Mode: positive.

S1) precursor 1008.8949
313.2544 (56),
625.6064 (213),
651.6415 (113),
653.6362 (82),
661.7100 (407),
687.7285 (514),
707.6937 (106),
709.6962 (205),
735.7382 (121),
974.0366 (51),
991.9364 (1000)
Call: Best ion formula, uncertain: C65H118NO6+. This scan alone may not settle the call. Eluted at 72.5 min.
Peak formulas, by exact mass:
  735.7382 C52H95O+
  707.6937 C46H91O4+
  313.2544 C22H33O+

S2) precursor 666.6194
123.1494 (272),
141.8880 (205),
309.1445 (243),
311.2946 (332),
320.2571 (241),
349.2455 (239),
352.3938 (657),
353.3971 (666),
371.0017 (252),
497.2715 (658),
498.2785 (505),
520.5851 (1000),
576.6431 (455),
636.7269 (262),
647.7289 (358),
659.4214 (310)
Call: The ion is C45H80NO2+. This scan alone may not settle the call. Eluted at 72.6 min.

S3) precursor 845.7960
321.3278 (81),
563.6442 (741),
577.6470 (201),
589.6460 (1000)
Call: Best ion formula, uncertain: C55H105O5+. This scan alone may not settle the call. Eluted at 72.3 min.

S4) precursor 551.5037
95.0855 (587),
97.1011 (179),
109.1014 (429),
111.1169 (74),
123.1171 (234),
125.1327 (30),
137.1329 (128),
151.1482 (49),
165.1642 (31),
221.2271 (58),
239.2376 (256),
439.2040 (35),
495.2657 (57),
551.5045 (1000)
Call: The ion is C35H67O4+. Eluted at 72.2 min.
Peak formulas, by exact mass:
  551.5045 C35H67O4+ (precursor)
  239.2376 C16H31O+
  221.2271 C16H29+
  165.1642 C12H21+
  151.1482 C11H19+
  137.1329 C10H17+
  125.1327 C9H17+
  123.1171 C9H15+
  111.1169 C8H15+
  109.1014 C8H13+
  97.1011 C7H13+
  95.0855 C7H11+

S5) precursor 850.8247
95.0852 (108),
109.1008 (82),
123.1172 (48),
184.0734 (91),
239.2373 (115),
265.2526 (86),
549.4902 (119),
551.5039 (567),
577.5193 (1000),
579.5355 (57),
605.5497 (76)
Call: Best ion formula, uncertain: C54H108NO5+. This scan alone may not settle the call. Much of the strong signal is not assigned to this ion. Eluted at 72.7 min.

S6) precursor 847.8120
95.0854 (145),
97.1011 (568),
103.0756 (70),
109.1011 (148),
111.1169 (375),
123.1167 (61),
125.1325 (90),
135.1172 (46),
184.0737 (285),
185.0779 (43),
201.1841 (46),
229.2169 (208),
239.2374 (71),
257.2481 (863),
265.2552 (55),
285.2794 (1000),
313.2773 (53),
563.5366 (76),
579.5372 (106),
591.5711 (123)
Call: Best ion formula, uncertain: C55H107O5+. Eluted at 73.0 min.
Peak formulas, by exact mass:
  591.5711 C39H75O3+
  579.5372 C37H71O4+
  285.2794 C18H37O2+
  257.2481 C16H33O2+
  239.2374 C16H31O+
  229.2169 C14H29O2+
  184.0737 C9H12O4+•
  135.1172 C10H15+
  125.1325 C9H17+
  123.1167 C9H15+
  111.1169 C8H15+
  109.1011 C8H13+
  103.0756 C5H11O2+
  97.1011 C7H13+
  95.0854 C7H11+

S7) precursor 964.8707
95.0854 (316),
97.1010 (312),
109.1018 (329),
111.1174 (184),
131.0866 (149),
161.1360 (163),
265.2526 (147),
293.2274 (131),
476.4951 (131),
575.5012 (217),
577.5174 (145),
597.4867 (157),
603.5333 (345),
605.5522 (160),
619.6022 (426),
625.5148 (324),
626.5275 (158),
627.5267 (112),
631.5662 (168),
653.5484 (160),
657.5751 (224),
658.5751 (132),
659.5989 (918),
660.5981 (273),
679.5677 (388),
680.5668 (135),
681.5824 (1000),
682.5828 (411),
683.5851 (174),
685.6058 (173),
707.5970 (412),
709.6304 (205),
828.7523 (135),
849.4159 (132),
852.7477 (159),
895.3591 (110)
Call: Best ion formula, uncertain: C63H114NO5+. This scan alone may not settle the call. Eluted at 72.7 min.
Peak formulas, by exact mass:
  852.7477 C55H98NO5+ loss of C8H16
  707.5970 C47H79O4+
  681.5824 C45H77O4+
  679.5677 C45H75O4+
  659.5989 C43H79O4+
  631.5662 C41H75O4+
  626.5275 C41H70O4+•
  619.6022 C41H79O3+
  605.5522 C39H73O4+
  603.5333 C39H71O4+
  597.4867 C39H65O4+
  293.2274 C22H29+
  265.2526 C18H33O+
  131.0866 C10H11+
  111.1174 C8H15+
  109.1018 C8H13+
  97.1010 C7H13+
  95.0854 C7H11+

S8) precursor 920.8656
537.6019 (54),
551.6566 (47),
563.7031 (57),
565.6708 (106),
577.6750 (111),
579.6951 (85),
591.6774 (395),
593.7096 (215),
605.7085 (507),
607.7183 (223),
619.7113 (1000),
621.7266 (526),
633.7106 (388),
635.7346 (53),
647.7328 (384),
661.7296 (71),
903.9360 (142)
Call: Best ion formula, uncertain: C58H114NO6+. This scan alone may not settle the call. Eluted at 72.8 min.

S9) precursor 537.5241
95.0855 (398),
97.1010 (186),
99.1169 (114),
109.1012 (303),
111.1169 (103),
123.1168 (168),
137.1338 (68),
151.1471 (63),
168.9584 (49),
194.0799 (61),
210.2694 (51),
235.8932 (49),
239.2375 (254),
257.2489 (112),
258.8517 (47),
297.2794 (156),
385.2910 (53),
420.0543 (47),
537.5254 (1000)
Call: Tentative formulas, best first: C35H69O3+, score 0.82. The first would be C35H68O3 as [M+H]+. Under C35H69O3+: main product ions: 297.2794 C19H37O2+, 257.2489 C16H33O2+, 239.2375 C16H31O+, 123.1168 C9H15+, 111.1169 C8H15+, 109.1012 C8H13+, 99.1169 C7H15+, 97.1010 C7H13+, 95.0855 C7H11+. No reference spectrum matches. Eluted at 72.4 min.

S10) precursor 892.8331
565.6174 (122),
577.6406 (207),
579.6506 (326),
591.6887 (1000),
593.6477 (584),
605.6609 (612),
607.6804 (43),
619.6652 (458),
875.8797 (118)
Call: Best ion formula, uncertain: C56H110NO6+. Eluted at 72.2 min.
Peak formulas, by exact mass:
  605.6609 C42H85O+

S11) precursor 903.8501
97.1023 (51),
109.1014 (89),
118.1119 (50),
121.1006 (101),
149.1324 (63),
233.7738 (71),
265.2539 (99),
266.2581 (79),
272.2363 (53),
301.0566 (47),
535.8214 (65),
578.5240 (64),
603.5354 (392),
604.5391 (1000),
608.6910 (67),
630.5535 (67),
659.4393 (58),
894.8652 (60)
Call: Best ion formula, uncertain: C57H111N2O5+. This ion alone may not settle the call. Eluted at 72.3 min.

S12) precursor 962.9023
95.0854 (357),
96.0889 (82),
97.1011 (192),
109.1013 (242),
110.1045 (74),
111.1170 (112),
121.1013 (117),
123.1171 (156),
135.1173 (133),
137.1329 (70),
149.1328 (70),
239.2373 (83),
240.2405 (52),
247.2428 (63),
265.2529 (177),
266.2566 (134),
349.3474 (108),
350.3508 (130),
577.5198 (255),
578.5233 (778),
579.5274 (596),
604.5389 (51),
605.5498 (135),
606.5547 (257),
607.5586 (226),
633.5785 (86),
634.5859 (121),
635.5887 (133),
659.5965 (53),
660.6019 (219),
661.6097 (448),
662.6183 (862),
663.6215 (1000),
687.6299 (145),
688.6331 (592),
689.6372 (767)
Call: Best ion formula, uncertain: C61H118NO6+. The selected precursor is its M+2 isotope peak. Eluted at 73.0 min.

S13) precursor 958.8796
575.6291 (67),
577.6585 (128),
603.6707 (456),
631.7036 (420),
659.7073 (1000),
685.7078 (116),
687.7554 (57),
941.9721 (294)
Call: Best ion formula, uncertain: C61H116NO6+. Eluted at 72.5 min.
Peak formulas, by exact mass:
  659.7073 C46H91O+

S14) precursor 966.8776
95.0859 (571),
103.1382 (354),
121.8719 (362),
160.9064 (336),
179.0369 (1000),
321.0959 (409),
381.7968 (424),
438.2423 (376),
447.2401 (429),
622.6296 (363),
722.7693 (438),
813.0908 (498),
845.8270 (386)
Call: Best ion formula, uncertain: C63H114NO5+. The selected precursor is its M+2 isotope peak. Eluted at 72.7 min.

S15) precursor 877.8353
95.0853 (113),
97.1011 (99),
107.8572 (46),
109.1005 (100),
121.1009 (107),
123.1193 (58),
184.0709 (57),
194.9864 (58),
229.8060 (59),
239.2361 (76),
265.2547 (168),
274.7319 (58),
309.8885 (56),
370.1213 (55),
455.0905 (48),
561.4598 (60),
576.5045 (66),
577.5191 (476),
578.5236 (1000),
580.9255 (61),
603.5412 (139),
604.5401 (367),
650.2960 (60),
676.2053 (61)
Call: Small ions: 121.1009 C9H13+, 97.1011 C7H13+, 95.0853 C7H11+. No confident formula. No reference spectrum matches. Eluted at 72.5 min.

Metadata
Organism or sample type: Homo sapiens
Mass spectrometer: LTQ Orbitrap Velos
Treatment: icMERS-CoV infection
Method: lipidomics, positive mode
Time: 0 hours
Material: Calu-3 2B4 cells
Title: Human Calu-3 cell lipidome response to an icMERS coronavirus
